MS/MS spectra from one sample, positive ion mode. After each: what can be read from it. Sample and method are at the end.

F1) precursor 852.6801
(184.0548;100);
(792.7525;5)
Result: Best ion formula, uncertain: C50H95NO7P+. A better scan would help confirm this. Some main peaks are unassigned, so the spectrum may be mixed. It comes off at 23.8 min.

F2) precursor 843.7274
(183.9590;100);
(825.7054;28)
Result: Best ion formula, uncertain: C49H100N2O6P+. A better scan would help confirm this. Some main peaks are unassigned, so the spectrum may be mixed. It comes off at 24.9 min.

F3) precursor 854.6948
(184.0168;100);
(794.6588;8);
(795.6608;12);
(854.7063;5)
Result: Best ion formula, uncertain: C50H97NO7P+. A better scan would help confirm this. It comes off at 23.8 min.

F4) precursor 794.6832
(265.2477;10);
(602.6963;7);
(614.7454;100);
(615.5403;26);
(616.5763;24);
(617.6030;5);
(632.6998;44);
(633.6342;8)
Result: Composition C48H92NO7+; not identified further. A better scan would help confirm this. Some main peaks are unassigned, so the spectrum may be mixed. It comes off at 24.2 min.

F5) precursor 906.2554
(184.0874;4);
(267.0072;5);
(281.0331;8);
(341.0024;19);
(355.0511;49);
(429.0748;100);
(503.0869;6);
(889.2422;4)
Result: Likely siloxane background ion. A better scan would help confirm this. It comes off at 24.0 min.

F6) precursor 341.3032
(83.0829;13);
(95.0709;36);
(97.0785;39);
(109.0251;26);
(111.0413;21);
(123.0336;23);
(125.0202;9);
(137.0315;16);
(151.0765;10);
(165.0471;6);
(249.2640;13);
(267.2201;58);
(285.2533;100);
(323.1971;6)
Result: Best ion formula, uncertain: C21H41O3+. A better scan would help confirm this. Some main peaks are unassigned, so the spectrum may be mixed. It comes off at 24.9 min.

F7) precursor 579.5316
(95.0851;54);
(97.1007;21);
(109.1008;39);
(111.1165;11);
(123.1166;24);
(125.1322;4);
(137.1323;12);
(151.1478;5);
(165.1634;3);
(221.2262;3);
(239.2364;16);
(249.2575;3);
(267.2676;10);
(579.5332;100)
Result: Best ion formula, uncertain: C37H71O4+. It comes off at 24.0 min.
Peak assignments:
  579.5332 = precursor
  267.2676 = C18H35O+
  249.2575 = C18H33+
  239.2364 = C16H31O+
  221.2262 = C16H29+
  165.1634 = C12H21+
  151.1478 = C11H19+
  137.1323 = C10H17+
  125.1322 = C9H17+
  123.1166 = C9H15+
  111.1165 = C8H15+
  109.1008 = C8H13+
  97.1007 = C7H13+
  95.0851 = C7H11+

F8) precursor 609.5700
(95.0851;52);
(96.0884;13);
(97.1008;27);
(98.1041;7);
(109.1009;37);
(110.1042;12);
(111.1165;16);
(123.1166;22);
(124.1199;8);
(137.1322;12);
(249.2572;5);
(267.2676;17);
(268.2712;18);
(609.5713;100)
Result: Best ion formula, uncertain: C39H75O4+. It comes off at 24.9 min.

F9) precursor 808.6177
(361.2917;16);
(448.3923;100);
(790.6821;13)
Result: Composition C47H87NO7P+; not identified further. A better scan would help confirm this. It comes off at 23.9 min.

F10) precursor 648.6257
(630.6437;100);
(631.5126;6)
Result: Composition C42H82NO3+; not identified further. This ion alone may not settle the call. Some main peaks are unassigned, so the spectrum may be mixed. It comes off at 24.3 min.

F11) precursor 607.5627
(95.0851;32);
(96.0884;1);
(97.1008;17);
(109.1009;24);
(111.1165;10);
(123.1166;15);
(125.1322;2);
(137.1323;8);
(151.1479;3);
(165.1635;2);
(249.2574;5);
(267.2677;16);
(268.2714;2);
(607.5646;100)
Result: Composition C39H75O4+; not identified further. Likely class: Glycerolipids. It comes off at 24.8 min.
Peak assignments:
  607.5646 = precursor
  267.2677 = C18H35O+
  249.2574 = C18H33+
  165.1635 = C12H21+
  151.1479 = C11H19+
  137.1323 = C10H17+
  125.1322 = C9H17+
  123.1166 = C9H15+
  111.1165 = C8H15+
  109.1009 = C8H13+
  97.1008 = C7H13+
  95.0851 = C7H11+

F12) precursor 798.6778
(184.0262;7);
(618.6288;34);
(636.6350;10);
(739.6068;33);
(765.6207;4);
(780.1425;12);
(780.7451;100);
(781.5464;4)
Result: Best ion formula, uncertain: C47H92NO8+. A better scan would help confirm this. It comes off at 23.8 min.

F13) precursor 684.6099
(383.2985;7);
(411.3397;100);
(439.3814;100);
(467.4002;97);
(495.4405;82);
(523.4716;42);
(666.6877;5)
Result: Best ion formula, uncertain: C41H82NO6+. A better scan would help confirm this. It comes off at 25.1 min.

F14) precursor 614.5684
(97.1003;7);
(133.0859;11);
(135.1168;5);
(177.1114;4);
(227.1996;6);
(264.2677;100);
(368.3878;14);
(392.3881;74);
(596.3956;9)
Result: Best ion formula, uncertain: C37H76NO5+. It comes off at 24.0 min.
Peak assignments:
  368.3878 = C24H50NO+
  264.2677 = C18H34N+
  227.1996 = C14H27O2+
  135.1168 = C10H15+
  97.1003 = C7H13+

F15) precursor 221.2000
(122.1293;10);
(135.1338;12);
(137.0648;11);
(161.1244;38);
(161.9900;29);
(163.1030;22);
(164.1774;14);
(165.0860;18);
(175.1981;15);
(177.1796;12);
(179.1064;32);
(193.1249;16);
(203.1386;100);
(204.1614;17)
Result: Best ion formula, uncertain: C14H25N2+. A better scan would help confirm this. Some main peaks are unassigned, so the spectrum may be mixed. It comes off at 24.8 min.

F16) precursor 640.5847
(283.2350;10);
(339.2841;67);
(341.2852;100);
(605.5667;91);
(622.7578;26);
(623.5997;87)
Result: Best ion formula, uncertain: C39H78NO5+. Some main peaks are unassigned, so the spectrum may be mixed. It comes off at 24.1 min.

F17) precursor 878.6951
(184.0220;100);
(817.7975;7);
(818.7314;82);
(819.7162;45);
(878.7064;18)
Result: Best ion formula, uncertain: C52H97NO7P+. A better scan would help confirm this. Some main peaks are unassigned, so the spectrum may be mixed. It comes off at 23.9 min.

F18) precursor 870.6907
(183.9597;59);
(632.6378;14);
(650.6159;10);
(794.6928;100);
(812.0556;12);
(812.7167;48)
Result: Best ion formula, uncertain: C50H97NO8P+. A better scan would help confirm this. It comes off at 24.2 min.

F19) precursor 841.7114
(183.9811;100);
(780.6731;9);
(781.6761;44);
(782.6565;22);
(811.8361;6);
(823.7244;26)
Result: Best ion formula, uncertain: C49H98N2O6P+. A better scan would help confirm this. It comes off at 24.0 min.

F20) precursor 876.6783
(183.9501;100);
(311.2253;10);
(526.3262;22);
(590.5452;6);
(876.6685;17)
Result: Best ion formula, uncertain: C52H95NO7P+. A better scan would help confirm this. Some main peaks are unassigned, so the spectrum may be mixed. It comes off at 23.6 min.

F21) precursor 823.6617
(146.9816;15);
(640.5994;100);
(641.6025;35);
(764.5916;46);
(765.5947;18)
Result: C46H93N2NaO6P+; most likely C46H93N2O6P as [M+Na]+. No structure assigned. Likely class: Sphingolipids. It comes off at 23.5 min.
Peak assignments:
  764.5916 = C43H84NNaO6P+ (C3H9N lost)
  146.9816 = C2H5NaO4P+

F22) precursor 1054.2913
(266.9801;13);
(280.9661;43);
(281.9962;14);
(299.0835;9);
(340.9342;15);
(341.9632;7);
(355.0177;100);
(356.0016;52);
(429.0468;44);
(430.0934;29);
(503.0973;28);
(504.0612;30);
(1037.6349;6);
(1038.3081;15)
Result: Likely siloxane background ion. A better scan would help confirm this. It comes off at 25.0 min.

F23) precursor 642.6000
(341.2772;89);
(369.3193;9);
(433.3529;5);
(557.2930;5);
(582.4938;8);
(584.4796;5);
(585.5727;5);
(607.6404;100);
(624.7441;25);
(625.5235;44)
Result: Best ion formula, uncertain: C39H80NO5+. A better scan would help confirm this. Some main peaks are unassigned, so the spectrum may be mixed. It comes off at 24.9 min.

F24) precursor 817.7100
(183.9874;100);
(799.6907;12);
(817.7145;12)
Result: Best ion formula, uncertain: C47H98N2O6P+. A better scan would help confirm this. It comes off at 24.3 min.

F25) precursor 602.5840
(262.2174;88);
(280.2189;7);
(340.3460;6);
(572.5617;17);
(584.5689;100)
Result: Composition C40H76NO2+; not identified further. A better scan would help confirm this. It comes off at 23.5 min.

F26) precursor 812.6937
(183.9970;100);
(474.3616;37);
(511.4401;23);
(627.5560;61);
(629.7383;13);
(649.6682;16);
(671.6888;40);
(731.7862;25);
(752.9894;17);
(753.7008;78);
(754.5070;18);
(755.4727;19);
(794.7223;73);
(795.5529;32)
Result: Composition C48H94NO8+; not identified further. A better scan would help confirm this. It comes off at 24.4 min.

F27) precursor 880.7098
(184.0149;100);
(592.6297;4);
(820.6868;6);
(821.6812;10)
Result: A weak lead: PC O-44:4, C52H98NO7P, [M+H]+. It comes off at 24.1 min.
Peak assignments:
  184.0149 = C7H7NO3P+

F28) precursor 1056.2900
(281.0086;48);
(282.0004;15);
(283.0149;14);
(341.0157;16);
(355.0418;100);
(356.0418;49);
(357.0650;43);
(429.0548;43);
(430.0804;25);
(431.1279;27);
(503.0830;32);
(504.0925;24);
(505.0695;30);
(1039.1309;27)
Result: Likely siloxane background ion. A better scan would help confirm this. It comes off at 25.0 min.

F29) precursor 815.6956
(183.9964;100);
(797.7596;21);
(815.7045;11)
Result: Best ion formula, uncertain: C47H96N2O6P+. It comes off at 24.5 min.

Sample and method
Sample origin: Homo sapiens
MS platform: LTQ Velos ETD
Material: blood plasma
Clinical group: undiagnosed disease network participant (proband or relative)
Method: LC-MS/MS lipidomics positive mode
Study: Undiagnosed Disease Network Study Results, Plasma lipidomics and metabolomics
